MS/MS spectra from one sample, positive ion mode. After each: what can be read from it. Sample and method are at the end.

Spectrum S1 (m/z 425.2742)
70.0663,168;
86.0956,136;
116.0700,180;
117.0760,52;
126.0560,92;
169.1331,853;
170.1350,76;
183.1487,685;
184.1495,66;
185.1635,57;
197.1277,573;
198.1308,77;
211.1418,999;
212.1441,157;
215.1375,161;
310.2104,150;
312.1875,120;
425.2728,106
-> Ion C21H37N4O5+, likely [M+H]+ of C21H36N4O5; structure open. (p = 1.00). RT 3.7 min.
Assigned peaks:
  m/z 425.2728 C21H37N4O5+ precursor
  m/z 310.2104 C16H28N3O3+ (loss of C5H9NO2)
  m/z 215.1375 C10H19N2O3+
  m/z 197.1277 C10H17N2O2+
  m/z 185.1635 C10H21N2O+
  m/z 183.1487 C10H19N2O+
  m/z 169.1331 C9H17N2O+
  m/z 116.0700 C5H10NO2+
  m/z 86.0956 C5H12N+
Ranked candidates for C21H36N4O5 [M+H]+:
  14% CC(C)CC(N)C(=O)N1CCCC1C(=O)NC(C(=O)N1CCCC1C(=O)O)C(C)C (in silico)
  4% CCC(C)C(N)C(=O)N1CCCC1C(=O)NC(C(=O)N1CCCC1C(=O)O)C(C)C (in silico)
  82% other

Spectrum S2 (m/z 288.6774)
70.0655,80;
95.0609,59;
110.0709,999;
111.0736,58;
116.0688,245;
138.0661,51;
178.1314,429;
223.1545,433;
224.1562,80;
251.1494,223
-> Small ions: 70.0655 C4H8N+. RT 3.7 min.

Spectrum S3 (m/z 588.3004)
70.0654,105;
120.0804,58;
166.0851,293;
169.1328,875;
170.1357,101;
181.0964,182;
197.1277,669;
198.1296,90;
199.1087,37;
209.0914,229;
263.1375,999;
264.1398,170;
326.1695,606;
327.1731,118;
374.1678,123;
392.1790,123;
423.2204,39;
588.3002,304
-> Likely CC(C)C(NC(=O)C1CCCN1)C(=O)NC(CCC(=O)O)C(=O)N1CCCC1C(=O)NC(Cc1ccccc1)C(=O)O or a close isomer (C29H41N5O8, [M+H]+). Class: Polypeptides. (p = 0.80). RT 3.8 min.
Assigned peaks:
  m/z 588.3002 C29H42N5O8+ precursor
  m/z 326.1695 C15H24N3O5+
  m/z 263.1375 C14H19N2O3+
  m/z 209.0914 C10H13N2O3+
  m/z 197.1277 C10H17N2O2+
  m/z 181.0964 C9H13N2O2+
  m/z 169.1328 C9H17N2O+
  m/z 166.0851 C9H12NO2+
  m/z 120.0804 C8H10N+
  m/z 70.0654 C4H8N+
Ranked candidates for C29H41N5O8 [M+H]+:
  80% CC(C)C(NC(=O)C1CCCN1)C(=O)NC(CCC(=O)O)C(=O)N1CCCC1C(=O)NC(Cc1ccccc1)C(=O)O
  20% other

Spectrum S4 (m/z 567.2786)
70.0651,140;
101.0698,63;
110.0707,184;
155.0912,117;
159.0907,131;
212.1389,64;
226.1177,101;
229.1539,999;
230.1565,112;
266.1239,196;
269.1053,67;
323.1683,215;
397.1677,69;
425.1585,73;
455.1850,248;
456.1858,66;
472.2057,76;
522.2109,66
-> Tentative composition C28H40N4NaO7+. This ion alone may not settle the call. (p = 0.62). RT 3.8 min.
Assigned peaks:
  m/z 397.1677 C15H26N4NaO7+ (loss of C13H14)
  m/z 229.1539 C11H21N2O3+
  m/z 226.1177 C10H16N3O3+
  m/z 212.1389 C10H18N3O2+
  m/z 159.0907 C10H11N2+
  m/z 110.0707 C5H8N3+
  m/z 101.0698 C4H9N2O+
  m/z 70.0651 C4H8N+

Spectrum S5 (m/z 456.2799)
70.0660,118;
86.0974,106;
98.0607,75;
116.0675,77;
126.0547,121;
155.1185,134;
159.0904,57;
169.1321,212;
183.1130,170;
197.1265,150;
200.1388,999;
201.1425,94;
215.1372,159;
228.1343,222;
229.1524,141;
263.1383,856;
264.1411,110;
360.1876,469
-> Ion C21H38N5O6+, likely [M+H]+ of C21H37N5O6; structure open. (p = 0.78). RT 3.8 min.
Assigned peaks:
  m/z 360.1876 C14H26N5O6+ (loss of C7H12)
  m/z 263.1383 C14H19N2O3+ (loss of C7H19N3O3)
  m/z 228.1343 C10H18N3O3+
  m/z 200.1388 C9H18N3O2+
  m/z 197.1265 C8H15N5O+•
  m/z 183.1130 C9H15N2O2+
  m/z 159.0904 C10H11N2+
  m/z 155.1185 C8H15N2O+
  m/z 126.0547 C6H8NO2+
  m/z 98.0607 C5H8NO+
  m/z 86.0974 C5H12N+
  m/z 70.0660 C4H8N+

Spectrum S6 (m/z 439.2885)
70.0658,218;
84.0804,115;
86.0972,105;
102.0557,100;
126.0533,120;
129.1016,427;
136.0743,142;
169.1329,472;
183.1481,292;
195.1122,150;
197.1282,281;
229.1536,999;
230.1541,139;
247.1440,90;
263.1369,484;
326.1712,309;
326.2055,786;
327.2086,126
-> Ion C22H39N4O5+, likely [M+H]+ of C22H38N4O5; structure open. (p = 0.87). RT 3.8 min.
Assigned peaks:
  m/z 326.2055 C16H28N3O4+ (loss of C6H11NO)
  m/z 326.1712 C15H24N3O5+ (loss of C7H15N)
  m/z 263.1369 C14H19N2O3+ (loss of C8H20N2O2)
  m/z 247.1440 C14H19N2O2+ (loss of C8H20N2O3)
  m/z 229.1536 C11H21N2O3+
  m/z 197.1282 C10H17N2O2+
  m/z 195.1122 C10H15N2O2+
  m/z 183.1481 C10H19N2O+
  m/z 169.1329 C9H17N2O+
  m/z 129.1016 C6H13N2O+
  m/z 126.0533 C4H6N4O+•
  m/z 102.0557 C4H8NO2+
  m/z 86.0972 C5H12N+
  m/z 84.0804 C5H10N+
  m/z 70.0658 C4H8N+
Ranked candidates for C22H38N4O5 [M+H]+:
  6% CC(C)CC(N)C(=O)N1CCCC1C(=O)N1CCCC1C(=O)NC(CC(C)C)C(=O)O
  5% CCC(C)C(N)C(=O)N1CCCC1C(=O)N1CCCC1C(=O)NC(C(=O)O)C(C)CC (in silico)
  3% CCC(C)C(NC(=O)C1CCCN1C(=O)C1CCCN1C(=O)C(N)CC(C)C)C(=O)O (in silico)
  86% other

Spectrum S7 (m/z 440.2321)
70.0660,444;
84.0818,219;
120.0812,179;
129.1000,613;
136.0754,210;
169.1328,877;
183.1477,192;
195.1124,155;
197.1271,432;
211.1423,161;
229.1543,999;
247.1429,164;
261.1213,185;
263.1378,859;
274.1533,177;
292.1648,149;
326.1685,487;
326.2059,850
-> Small ions: 120.0812 C8H10N+, 84.0818 C5H10N+, 70.0660 C4H8N+. RT 3.8 min.

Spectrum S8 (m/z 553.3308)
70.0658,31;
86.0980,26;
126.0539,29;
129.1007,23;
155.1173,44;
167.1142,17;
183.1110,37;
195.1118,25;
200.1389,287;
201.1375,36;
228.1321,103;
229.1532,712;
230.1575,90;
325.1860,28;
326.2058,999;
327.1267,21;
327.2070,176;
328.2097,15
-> [M+H]+ of C26H44N6O7; a weak lead is CCC(C)C(NC(=O)C(N)CC(N)=O)C(=O)N1CCCC1C(=O)N1CCCC1C(=O)NC(CC(C)C)C(=O)O or something close to it. Class: Polypeptides. (p = 0.53). RT 3.9 min.
Assigned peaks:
  m/z 326.2058 C16H28N3O4+
  m/z 229.1532 C11H21N2O3+
  m/z 200.1389 C9H18N3O2+
  m/z 155.1173 C8H15N2O+
Ranked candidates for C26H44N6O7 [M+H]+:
  30% CCC(C)C(NC(=O)C(N)CC(N)=O)C(=O)N1CCCC1C(=O)N1CCCC1C(=O)NC(CC(C)C)C(=O)O
  10% CCC(C)C(NC(=O)C1CCCN1C(=O)C1CCCN1C(=O)C(NC(=O)C(N)CC(N)=O)C(C)CC)C(=O)O (in silico)
  60% other

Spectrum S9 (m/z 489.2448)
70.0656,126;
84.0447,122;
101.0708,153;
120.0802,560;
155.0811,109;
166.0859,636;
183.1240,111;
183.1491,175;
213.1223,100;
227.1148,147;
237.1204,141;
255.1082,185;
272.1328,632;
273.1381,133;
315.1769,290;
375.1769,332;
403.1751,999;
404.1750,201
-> Small ions: 120.0802 C8H10N+, 101.0708 C4H9N2O+, 84.0447 C4H6NO+, 70.0656 C4H8N+. RT 3.9 min.

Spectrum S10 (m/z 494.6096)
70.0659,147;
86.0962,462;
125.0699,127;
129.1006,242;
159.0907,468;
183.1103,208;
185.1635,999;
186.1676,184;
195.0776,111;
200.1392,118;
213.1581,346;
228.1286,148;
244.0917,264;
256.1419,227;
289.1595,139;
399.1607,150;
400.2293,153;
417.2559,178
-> Small ions: 86.0962 C5H12N+, 70.0659 C4H8N+. RT 3.9 min.

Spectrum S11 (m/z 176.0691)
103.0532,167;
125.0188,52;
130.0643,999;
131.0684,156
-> Likely Indole-3-acetic acid, O=C(O)Cc1c[nH]c2ccccc12 (C10H9NO2, [M+H]+). Class: Indoles and derivatives. (p = 0.71). RT 3.9 min.
Assigned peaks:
  m/z 130.0643 C9H8N+ indolylmethyl (quinolinium)
  m/z 103.0532 C8H7+ (loss of C2H3NO2)
Ranked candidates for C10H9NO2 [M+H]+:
  71% Indole-3-acetic acid, O=C(O)Cc1c[nH]c2ccccc12
  29% other

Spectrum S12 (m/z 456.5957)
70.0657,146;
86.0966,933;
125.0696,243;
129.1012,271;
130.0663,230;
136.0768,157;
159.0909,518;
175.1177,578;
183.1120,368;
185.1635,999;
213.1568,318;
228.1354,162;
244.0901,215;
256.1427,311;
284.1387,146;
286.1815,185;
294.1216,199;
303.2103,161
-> Small ions: 159.0909 C10H11N2+, 86.0966 C5H12N+, 70.0657 C4H8N+. RT 3.9 min.

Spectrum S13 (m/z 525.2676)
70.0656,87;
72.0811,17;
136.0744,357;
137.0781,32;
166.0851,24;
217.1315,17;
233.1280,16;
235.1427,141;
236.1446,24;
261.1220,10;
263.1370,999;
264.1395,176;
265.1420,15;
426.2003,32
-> Tentative composition C28H37N4O6+. This scan alone may not settle the call. (p = 0.86). RT 4.0 min.
Assigned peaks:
  m/z 263.1370 C14H19N2O3+
  m/z 235.1427 C13H19N2O2+
  m/z 70.0656 C4H8N+

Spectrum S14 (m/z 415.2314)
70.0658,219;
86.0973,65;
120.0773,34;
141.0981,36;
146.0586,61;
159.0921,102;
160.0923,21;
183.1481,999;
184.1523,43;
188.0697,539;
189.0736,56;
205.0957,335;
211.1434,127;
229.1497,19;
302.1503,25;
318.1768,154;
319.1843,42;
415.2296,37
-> [M+H]+ of C22H30N4O4; a weak lead is CC(C)CC(NC(=O)C1CCCN1)C(=O)NC(Cc1c[nH]c2ccccc12)C(=O)O or something close to it. (p = 0.52). RT 4.0 min.
Assigned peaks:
  m/z 415.2296 C22H31N4O4+ precursor
  m/z 211.1434 C11H19N2O2+
  m/z 205.0957 C11H13N2O2+
  m/z 188.0697 C11H10NO2+
  m/z 183.1481 C10H19N2O+
  m/z 159.0921 C10H11N2+
  m/z 86.0973 C5H12N+
  m/z 70.0658 C4H8N+
Ranked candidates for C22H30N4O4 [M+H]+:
  27% CC(C)CC(NC(=O)C1CCCN1)C(=O)NC(Cc1c[nH]c2ccccc12)C(=O)O
  20% CCC(C)C(NC(=O)C1CCCN1)C(=O)NC(Cc1c[nH]c2ccccc12)C(=O)O
  53% other

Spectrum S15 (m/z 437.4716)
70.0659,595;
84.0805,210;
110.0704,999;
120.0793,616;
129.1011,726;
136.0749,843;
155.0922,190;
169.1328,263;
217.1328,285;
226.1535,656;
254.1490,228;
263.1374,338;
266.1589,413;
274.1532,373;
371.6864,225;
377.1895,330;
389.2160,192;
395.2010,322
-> Small ions: 84.0805 C5H10N+, 70.0659 C4H8N+. RT 4.0 min.

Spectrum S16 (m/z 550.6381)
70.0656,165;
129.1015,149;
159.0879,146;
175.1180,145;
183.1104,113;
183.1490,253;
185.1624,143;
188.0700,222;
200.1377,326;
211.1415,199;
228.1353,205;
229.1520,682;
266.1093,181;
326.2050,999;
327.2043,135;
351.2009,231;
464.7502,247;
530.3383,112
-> Small ions: 70.0656 C4H8N+. RT 4.1 min.

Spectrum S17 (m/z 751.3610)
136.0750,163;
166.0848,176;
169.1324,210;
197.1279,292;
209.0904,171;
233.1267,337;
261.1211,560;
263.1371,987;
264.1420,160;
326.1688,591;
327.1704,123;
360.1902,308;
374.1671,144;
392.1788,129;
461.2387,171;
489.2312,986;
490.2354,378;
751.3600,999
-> Likely CC(C)C(NC(=O)C1CCCN1C(=O)C(N)Cc1ccc(O)cc1)C(=O)NC(CCC(=O)O)C(=O)N1CCCC1C(=O)NC(Cc1ccccc1)C(=O)O or a close isomer (C38H50N6O10, [M+H]+). Class: Carboxylic acids and derivatives. (p = 0.77). RT 4.1 min.
Assigned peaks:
  m/z 751.3600 C38H51N6O10+ precursor
  m/z 360.1902 C19H26N3O4+
  m/z 197.1279 C10H17N2O2+
  m/z 169.1324 C9H17N2O+
  m/z 136.0750 C8H10NO+
Ranked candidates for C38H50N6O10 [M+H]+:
  77% CC(C)C(NC(=O)C1CCCN1C(=O)C(N)Cc1ccc(O)cc1)C(=O)NC(CCC(=O)O)C(=O)N1CCCC1C(=O)NC(Cc1ccccc1)C(=O)O
  23% other

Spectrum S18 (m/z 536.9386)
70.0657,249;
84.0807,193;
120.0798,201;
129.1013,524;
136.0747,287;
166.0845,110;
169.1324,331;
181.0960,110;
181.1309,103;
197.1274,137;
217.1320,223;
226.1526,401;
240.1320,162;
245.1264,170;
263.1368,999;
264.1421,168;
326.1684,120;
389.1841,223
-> Small ions: 84.0807 C5H10N+, 70.0657 C4H8N+. RT 4.2 min.

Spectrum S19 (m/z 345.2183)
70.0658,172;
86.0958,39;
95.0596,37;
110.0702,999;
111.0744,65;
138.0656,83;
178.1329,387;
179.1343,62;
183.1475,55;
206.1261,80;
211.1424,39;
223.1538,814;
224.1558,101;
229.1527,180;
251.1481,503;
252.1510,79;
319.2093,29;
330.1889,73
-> Reads as magnesium adduct ion (MgC13H34N2O5Na+). (p = 0.51). RT 4.2 min.

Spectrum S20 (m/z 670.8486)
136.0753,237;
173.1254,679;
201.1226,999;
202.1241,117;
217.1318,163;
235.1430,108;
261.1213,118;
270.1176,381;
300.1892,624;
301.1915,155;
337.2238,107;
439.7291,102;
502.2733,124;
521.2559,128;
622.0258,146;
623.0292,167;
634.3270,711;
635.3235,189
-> No annotation. RT 4.3 min.

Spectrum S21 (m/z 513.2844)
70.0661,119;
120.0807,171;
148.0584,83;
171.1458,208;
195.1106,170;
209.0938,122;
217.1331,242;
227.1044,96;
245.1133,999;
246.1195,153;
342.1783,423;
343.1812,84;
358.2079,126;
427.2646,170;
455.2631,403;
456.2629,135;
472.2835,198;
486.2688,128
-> Tentative composition C26H37N6O5+. This spectrum alone may not be enough to confirm it. (p = 0.64). RT 4.3 min.
Assigned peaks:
  m/z 486.2688 C25H36N5O5+ (loss of HCN)
  m/z 456.2629 C24H34N5O4+ (loss of C2H3NO)
  m/z 455.2631 C25H35N4O4+ (loss of CH2N2O)
  m/z 358.2079 C15H28N5O5+ (loss of C11H9N)
  m/z 227.1044 C11H11N6+
  m/z 217.1331 C13H17N2O+
  m/z 209.0938 C13H11N3+•
  m/z 120.0807 C8H10N+
  m/z 70.0661 C4H8N+
Ranked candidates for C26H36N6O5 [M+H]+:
  29% Angiotensin I/II (5-8), CCC(C)C(N)C(=O)NC(Cc1cnc[nH]1)C(=O)N1CCCC1C(=O)NC(Cc1ccccc1)C(=O)O
  3% CC(C)CC(N)C(=O)NC(Cc1cnc[nH]1)C(=O)N1CCCC1C(=O)NC(Cc1ccccc1)C(=O)O (in silico)
  68% other

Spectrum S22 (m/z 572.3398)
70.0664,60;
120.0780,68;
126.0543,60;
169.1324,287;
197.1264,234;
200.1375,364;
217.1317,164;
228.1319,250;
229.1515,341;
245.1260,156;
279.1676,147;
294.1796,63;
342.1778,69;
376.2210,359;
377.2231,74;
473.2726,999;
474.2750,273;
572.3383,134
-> [M+H]+ of C30H45N5O6; a weak lead is CC(C)CC(NC(=O)C(Cc1ccccc1)NC(=O)C1CCCN1C(=O)C1CCCN1C(=O)C(N)C(C)C)C(=O)O or something close to it. (p = 0.52). RT 4.3 min.
Assigned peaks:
  m/z 572.3383 C30H46N5O6+ precursor
  m/z 473.2726 C25H37N4O5+ (loss of C5H9NO)
  m/z 342.1778 C14H24N5O5+
  m/z 294.1796 C15H24N3O3+
  m/z 200.1375 C9H18N3O2+
  m/z 197.1264 C8H15N5O+•
  m/z 169.1324 C9H17N2O+
  m/z 126.0543 C6H8NO2+
Ranked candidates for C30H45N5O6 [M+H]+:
  18% CC(C)CC(NC(=O)C(Cc1ccccc1)NC(=O)C1CCCN1C(=O)C1CCCN1C(=O)C(N)C(C)C)C(=O)O
  4% CCC(C)C(NC(=O)C(Cc1ccccc1)NC(=O)C1CCCN1C(=O)C1CCCN1C(=O)C(N)C(C)C)C(=O)O (in silico)
  3% CC(C)CC(NC(=O)C1CCCN1C(=O)C(Cc1ccccc1)NC(=O)C1CCCN1C(=O)C(N)C(C)C)C(=O)O (in silico)
  75% other

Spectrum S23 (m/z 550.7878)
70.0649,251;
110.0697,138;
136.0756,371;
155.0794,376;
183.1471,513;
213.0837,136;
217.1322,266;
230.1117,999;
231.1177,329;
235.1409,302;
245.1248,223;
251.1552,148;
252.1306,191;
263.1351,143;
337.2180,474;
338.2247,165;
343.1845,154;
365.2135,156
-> Small ions: 70.0649 C4H8N+. RT 4.3 min.

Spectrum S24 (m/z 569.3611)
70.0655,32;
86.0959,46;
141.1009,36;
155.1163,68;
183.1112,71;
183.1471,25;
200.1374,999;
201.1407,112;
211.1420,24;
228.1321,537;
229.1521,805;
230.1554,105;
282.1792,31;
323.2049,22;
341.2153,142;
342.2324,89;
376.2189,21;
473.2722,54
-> Ion C27H49N6O7+, likely [M+H]+ of C27H48N6O7; structure open. This scan alone may not settle the call. (p = 0.78). RT 4.4 min.
Assigned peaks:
  m/z 342.2324 C12H32N5O6+
  m/z 228.1321 C8H16N6O2+•
  m/z 86.0959 C5H12N+

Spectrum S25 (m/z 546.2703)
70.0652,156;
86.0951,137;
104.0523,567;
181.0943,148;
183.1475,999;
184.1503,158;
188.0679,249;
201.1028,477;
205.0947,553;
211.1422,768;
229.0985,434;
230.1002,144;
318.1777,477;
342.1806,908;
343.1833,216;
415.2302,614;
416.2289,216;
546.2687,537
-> Small ions: 86.0951 C5H12N+, 70.0652 C4H8N+. RT 4.4 min.

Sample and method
Source given for the study: food metagenome
MS platform: maXis
Material: Cheese_goat_semi_hard_or_soft
Extract: ethanol-water (19:1)
Setting: solid material, frozen
Method: C18 reverse phase UHPLC, ESI positive, Bruker maXis impact HD
Project: GFOP - Food - Beverage - Data set 1
Tags: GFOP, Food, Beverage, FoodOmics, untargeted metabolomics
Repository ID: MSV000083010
